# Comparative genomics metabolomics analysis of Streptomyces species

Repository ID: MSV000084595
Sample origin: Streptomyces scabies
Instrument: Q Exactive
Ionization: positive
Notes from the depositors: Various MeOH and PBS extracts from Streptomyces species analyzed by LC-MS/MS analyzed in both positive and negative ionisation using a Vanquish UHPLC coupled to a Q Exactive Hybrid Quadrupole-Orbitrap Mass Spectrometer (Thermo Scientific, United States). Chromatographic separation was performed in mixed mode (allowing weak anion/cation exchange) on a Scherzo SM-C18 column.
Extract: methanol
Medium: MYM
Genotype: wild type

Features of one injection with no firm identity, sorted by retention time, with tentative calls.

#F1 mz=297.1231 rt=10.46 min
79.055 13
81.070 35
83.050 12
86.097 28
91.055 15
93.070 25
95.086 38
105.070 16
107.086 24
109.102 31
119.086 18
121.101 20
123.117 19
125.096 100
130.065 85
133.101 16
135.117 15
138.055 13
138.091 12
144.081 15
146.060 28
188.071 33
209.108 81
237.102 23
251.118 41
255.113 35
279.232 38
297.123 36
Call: Likely formula C17H16N2O3 ([M+H]+, ion C17H17N2O3+).
Peaks: 79.055 C6H7+; 81.070 C6H9+; 83.050 C5H7O+; 91.055 C7H7+; 93.070 C7H9+; 95.086 C7H11+; 105.070 C8H9+; 107.086 C8H11+; 119.086 C9H11+; 121.101 C9H13+; 130.065 C9H8N+; 133.101 C10H13+; 138.055 C7H8NO2+; 138.091 C8H12NO+; 144.081 C10H10N+; 146.060 C9H8NO+; 188.071 C11H10NO2+; 209.108 C14H13N2+ (loss of C3H4O3); 237.102 C15H13N2O+ (loss of C2H4O2); 251.118 C16H15N2O+ (loss of CH2O2); 255.113 C15H15N2O2+ (loss of C2H2O); 297.123 precursor

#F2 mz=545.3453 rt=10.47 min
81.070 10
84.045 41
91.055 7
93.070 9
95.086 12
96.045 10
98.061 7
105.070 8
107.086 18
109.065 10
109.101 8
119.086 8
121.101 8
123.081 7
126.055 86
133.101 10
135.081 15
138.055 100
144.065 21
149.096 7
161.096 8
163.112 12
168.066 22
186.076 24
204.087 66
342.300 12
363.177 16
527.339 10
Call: Small ions: 168.066 C8H10NO3+, 163.112 C11H15O+, 149.096 C10H13O+, 144.065 C6H10NO3+, 138.055 C7H8NO2+, 135.081 C9H11O+, 133.101 C10H13+, 126.055 C6H8NO2+, 123.081 C8H11O+, 121.101 C9H13+, 119.086 C9H11+, 109.101 C8H13+, 109.065 C7H9O+, 107.086 C8H11+, 105.070 C8H9+, 98.061 C5H8NO+, 96.045 C5H6NO+, 95.086 C7H11+, 93.070 C7H9+, 91.055 C7H7+, 84.045 C4H6NO+, 81.070 C6H9+. Often a marker: 84.045 (glutamate or glutamine fragment); isomers are possible. No confident formula. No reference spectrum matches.

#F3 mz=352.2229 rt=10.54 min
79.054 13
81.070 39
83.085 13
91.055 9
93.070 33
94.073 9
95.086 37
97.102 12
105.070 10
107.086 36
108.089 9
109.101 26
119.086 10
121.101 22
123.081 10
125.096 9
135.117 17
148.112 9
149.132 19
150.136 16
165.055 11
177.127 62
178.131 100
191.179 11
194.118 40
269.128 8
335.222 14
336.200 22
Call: Small ions: 149.132 C11H17+, 148.112 C10H14N+, 135.117 C10H15+, 125.096 C8H13O+, 123.081 C8H11O+, 121.101 C9H13+, 119.086 C9H11+, 109.101 C8H13+, 107.086 C8H11+, 105.070 C8H9+, 97.102 C7H13+, 95.086 C7H11+, 93.070 C7H9+, 91.055 C7H7+, 79.054 C6H7+. No confident formula. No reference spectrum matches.

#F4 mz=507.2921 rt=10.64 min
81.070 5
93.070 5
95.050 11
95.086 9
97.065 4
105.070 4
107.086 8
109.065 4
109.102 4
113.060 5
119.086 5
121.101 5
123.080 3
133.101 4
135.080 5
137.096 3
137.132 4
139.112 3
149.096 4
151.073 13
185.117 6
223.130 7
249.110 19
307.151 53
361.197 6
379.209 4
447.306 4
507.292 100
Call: Small ions: 149.096 C10H13O+, 139.112 C9H15O+, 137.132 C10H17+, 137.096 C9H13O+, 135.080 C9H11O+, 133.101 C10H13+, 123.080 C8H11O+, 121.101 C9H13+, 119.086 C9H11+, 113.060 C6H9O2+, 109.102 C8H13+, 109.065 C7H9O+, 107.086 C8H11+, 105.070 C8H9+, 97.065 C6H9O+, 95.086 C7H11+, 95.050 C6H7O+, 93.070 C7H9+, 81.070 C6H9+. Tentative formulas, best first: C26H44NaO8+ (score 0.20, explains 96%). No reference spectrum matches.

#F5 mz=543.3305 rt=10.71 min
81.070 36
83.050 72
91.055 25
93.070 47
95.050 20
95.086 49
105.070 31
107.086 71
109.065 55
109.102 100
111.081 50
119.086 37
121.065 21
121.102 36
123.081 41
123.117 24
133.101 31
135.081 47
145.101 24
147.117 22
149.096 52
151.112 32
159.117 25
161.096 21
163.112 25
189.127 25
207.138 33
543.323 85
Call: Small ions: 163.112 C11H15O+, 161.096 C11H13O+, 159.117 C12H15+, 151.112 C10H15O+, 149.096 C10H13O+, 147.117 C11H15+, 145.101 C11H13+, 135.081 C9H11O+, 133.101 C10H13+, 123.117 C9H15+, 123.081 C8H11O+, 121.102 C9H13+, 121.065 C8H9O+, 119.086 C9H11+, 111.081 C7H11O+, 109.102 C8H13+, 109.065 C7H9O+, 107.086 C8H11+, 105.070 C8H9+, 95.086 C7H11+, 95.050 C6H7O+, 93.070 C7H9+, 91.055 C7H7+, 81.070 C6H9+. Often a marker: 91.055 (benzyl or tropylium); isomers are possible. No confident formula. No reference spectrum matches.

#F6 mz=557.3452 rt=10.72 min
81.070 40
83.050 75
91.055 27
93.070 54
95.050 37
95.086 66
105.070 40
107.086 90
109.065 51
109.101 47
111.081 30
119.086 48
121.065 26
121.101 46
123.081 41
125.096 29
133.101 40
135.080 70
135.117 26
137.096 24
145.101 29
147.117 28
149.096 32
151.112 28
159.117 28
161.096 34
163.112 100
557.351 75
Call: Likely formula C33H48O7 ([M+H]+, ion C33H49O7+).
Peaks: 81.070 C6H9+; 83.050 C5H7O+; 91.055 C7H7+; 93.070 C7H9+; 95.050 C6H7O+; 95.086 C7H11+; 105.070 C8H9+; 107.086 C8H11+; 109.065 C7H9O+; 109.101 C8H13+; 111.081 C7H11O+; 119.086 C9H11+; 121.065 C8H9O+; 121.101 C9H13+; 123.081 C8H11O+; 125.096 C8H13O+; 133.101 C10H13+; 135.080 C9H11O+; 135.117 C10H15+; 137.096 C9H13O+; 145.101 C11H13+; 147.117 C11H15+; 149.096 C10H13O+; 151.112 C10H15O+; 159.117 C12H15+; 161.096 C11H13O+; 163.112 C11H15O+; 557.351 precursor
Possible structures for C33H48O7 [M+H]+ (probability): Kazusamycin, CCC(C=CC1OC(=O)C=CC1C)=CC(C)CC=CC(C)=CC(CO)C(=O)C(C)C(O)C(C)CC(C)=CC(=O)O: 0.10; something else: 0.90

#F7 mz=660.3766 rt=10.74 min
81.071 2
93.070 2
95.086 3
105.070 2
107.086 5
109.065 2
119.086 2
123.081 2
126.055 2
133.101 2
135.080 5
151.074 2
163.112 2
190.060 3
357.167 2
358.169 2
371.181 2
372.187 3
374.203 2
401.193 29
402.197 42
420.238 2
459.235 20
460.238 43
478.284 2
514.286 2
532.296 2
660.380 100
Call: Small ions: 163.112 C11H15O+, 135.080 C9H11O+, 123.081 C8H11O+, 107.086 C8H11+, 95.086 C7H11+, 93.070 C7H9+. No confident formula. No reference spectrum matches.

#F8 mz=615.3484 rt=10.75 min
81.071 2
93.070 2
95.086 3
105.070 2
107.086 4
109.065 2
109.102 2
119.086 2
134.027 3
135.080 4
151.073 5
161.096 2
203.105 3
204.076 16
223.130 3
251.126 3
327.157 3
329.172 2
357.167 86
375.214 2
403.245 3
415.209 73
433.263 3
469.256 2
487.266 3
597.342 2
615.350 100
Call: Likely formula C33H52O9 ([M+Na]+, ion C33H52NaO9+).
Peaks: 107.086 C8H11+; 135.080 C9H11O+; 151.073 C7H12NaO2+; 204.076 C10H13NaO3+•; 357.167 C19H26NaO5+; 415.209 C22H32NaO6+; 615.350 precursor
